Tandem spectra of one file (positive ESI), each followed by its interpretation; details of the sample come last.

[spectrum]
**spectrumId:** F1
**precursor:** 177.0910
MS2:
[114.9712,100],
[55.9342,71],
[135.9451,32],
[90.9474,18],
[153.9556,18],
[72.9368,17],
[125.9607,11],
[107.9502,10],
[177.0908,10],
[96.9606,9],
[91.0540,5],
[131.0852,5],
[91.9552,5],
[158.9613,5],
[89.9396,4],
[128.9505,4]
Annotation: Ion formula C11H13O2+; adduct and structure open. Another ion of the same compound would help confirm this. Much of the strong signal is not assigned to this ion. Retention time: 0.3 min.

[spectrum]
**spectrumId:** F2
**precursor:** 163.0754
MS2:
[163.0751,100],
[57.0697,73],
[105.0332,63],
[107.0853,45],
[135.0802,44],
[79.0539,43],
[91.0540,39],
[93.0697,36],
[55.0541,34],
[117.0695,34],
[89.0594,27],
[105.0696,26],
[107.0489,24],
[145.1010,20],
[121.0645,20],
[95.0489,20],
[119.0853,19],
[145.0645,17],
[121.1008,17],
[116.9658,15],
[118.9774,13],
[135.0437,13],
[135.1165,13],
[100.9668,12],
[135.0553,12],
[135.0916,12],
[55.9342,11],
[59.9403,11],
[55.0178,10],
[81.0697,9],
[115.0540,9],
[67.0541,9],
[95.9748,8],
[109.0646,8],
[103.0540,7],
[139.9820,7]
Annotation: Ion formula C10H11O2+; adduct and structure open. Confidence 1.00. Retention time: 0.4 min.
Fragment ions: 163.0751 C10H11O2+ precursor | 145.0645 C10H9O+ | 135.0802 C9H11O+ | 135.0437 C8H7O2+ | 121.0645 C8H9O+ | 119.0853 C9H11+ | 117.0695 C9H9+ | 115.0540 C9H7+ | 109.0646 C7H9O+ | 107.0853 C8H11+ | 107.0489 C7H7O+ | 105.0696 C8H9+ | 105.0332 C7H5O+ | 103.0540 C8H7+ | 95.0489 C6H7O+ | 93.0697 C7H9+ | 91.0540 C7H7+ | 81.0697 C6H9+ | 79.0539 C6H7+ | 67.0541 C5H7+ | 55.0541 C4H7+ | 55.0178 C3H3O+

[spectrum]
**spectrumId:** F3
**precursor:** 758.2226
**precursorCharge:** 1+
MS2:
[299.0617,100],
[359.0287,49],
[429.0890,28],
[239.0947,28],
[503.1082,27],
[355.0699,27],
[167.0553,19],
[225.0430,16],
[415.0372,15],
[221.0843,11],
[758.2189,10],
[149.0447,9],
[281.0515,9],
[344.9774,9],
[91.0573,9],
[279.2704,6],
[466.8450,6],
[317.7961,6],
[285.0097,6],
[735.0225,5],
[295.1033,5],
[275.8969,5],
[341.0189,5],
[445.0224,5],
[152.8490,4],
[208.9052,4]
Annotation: Reads as siloxane background ion. Confidence 0.95. Retention time: 0.4 min.

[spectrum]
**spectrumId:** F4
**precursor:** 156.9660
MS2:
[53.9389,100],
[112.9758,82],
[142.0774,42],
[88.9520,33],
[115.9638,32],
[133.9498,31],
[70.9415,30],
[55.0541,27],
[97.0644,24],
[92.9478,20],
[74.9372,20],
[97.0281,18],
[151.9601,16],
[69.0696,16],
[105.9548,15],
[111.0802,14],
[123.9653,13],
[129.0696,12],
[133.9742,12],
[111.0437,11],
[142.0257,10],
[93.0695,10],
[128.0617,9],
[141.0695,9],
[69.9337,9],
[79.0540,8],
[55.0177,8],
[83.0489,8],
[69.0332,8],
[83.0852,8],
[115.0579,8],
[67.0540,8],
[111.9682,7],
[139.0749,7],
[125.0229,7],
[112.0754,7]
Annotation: Losses from the precursor: CO2 to 112.9758. No formula scored well. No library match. Retention time: 0.4 min.

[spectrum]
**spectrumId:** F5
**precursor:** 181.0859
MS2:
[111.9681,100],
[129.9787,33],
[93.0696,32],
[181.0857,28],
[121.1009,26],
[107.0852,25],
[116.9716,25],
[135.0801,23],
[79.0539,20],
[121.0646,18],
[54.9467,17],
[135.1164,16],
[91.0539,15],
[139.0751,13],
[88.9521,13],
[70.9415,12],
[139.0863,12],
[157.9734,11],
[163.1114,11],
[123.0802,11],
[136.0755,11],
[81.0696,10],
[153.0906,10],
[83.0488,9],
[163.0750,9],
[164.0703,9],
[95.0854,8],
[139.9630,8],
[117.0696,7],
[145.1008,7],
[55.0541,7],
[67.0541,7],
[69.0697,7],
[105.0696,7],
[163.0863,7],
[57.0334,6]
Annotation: Ion formula probably C10H13O3+. Retention time: 0.4 min.

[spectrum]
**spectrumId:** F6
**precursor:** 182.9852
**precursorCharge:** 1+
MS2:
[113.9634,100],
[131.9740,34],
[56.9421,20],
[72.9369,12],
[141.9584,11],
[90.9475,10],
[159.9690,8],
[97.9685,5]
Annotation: Reads as inorganic or metal-containing ion. Confidence 0.80. Retention time: 0.5 min.

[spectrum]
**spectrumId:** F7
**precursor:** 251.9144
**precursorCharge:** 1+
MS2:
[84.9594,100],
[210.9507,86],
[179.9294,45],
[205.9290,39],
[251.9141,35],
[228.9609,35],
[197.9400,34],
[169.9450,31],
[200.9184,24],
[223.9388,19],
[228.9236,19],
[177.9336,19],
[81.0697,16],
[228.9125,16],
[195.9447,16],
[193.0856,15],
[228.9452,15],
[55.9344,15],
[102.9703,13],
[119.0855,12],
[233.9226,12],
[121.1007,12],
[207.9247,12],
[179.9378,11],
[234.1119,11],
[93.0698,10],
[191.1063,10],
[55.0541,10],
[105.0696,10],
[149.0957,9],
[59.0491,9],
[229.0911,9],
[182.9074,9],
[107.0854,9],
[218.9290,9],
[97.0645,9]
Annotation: Reads as inorganic or metal-containing ion. Confidence 0.80. Retention time: 0.5 min.

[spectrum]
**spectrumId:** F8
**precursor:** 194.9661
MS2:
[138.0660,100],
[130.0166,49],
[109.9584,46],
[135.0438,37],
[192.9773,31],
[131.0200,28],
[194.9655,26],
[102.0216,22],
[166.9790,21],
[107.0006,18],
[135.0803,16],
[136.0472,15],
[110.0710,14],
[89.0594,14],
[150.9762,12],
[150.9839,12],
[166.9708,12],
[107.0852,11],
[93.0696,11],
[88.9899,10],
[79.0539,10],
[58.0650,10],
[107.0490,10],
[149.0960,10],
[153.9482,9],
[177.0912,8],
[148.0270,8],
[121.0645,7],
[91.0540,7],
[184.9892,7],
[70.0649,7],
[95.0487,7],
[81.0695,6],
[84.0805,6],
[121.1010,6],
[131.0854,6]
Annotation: Losses from the precursor: CO to 166.9708, CO2 to 150.9762. No formula scored well. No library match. Retention time: 0.5 min.

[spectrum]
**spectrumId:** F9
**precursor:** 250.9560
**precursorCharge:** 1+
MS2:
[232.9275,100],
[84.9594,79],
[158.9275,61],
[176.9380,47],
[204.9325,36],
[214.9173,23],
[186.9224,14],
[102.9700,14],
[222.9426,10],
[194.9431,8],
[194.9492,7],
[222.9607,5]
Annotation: Reads as inorganic or metal-containing ion. Confidence 0.80. Retention time: 0.5 min.

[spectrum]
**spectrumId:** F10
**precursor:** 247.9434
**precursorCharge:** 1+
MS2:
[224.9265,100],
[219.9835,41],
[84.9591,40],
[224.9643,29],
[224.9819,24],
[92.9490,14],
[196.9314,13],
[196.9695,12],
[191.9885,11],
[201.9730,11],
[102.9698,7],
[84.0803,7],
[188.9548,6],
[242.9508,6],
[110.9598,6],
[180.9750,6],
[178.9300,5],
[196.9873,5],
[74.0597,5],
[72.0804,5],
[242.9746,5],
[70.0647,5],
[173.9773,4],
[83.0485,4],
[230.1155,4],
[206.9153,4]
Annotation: Reads as inorganic or metal-containing ion. Confidence 0.80. Retention time: 0.5 min.

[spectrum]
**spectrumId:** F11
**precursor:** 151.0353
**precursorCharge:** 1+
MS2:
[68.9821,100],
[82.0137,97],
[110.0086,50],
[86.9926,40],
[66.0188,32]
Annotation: Likely magnesium adduct ion: MgC5H7N2O2+. Confidence 0.84. Retention time: 0.5 min.

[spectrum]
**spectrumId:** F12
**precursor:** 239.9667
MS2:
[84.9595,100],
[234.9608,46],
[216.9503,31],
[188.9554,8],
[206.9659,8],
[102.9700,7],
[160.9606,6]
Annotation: Reads as inorganic or metal-containing ion. Confidence 0.80. Retention time: 0.5 min.

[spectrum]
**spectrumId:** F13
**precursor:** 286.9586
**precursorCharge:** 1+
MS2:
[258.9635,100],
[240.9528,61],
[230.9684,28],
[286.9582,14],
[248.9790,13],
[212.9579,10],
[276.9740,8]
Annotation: Reads as inorganic or metal-containing ion. Confidence 0.80. Retention time: 0.5 min.

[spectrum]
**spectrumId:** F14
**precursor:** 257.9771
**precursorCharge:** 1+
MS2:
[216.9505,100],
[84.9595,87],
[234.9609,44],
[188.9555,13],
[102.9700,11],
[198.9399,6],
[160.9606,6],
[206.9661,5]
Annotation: Reads as inorganic or metal-containing ion. Confidence 0.80. Retention time: 0.5 min.

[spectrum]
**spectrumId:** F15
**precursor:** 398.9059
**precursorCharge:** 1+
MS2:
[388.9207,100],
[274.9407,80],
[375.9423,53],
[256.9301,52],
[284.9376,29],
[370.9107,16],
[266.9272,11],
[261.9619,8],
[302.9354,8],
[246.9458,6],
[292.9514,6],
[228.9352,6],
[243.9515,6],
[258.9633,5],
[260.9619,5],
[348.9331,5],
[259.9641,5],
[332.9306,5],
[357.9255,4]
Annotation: Reads as inorganic or metal-containing ion. Confidence 0.80. Retention time: 0.5 min.

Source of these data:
Instrument: Orbitrap Fusion Lumos
Study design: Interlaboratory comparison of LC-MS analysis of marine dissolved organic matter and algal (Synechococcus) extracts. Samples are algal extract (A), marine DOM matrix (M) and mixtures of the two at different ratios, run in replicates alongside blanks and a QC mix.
Run details: method: positive mode, MS2, Orbitrap Fusion Lumos; material: marine dissolved organic matter
Data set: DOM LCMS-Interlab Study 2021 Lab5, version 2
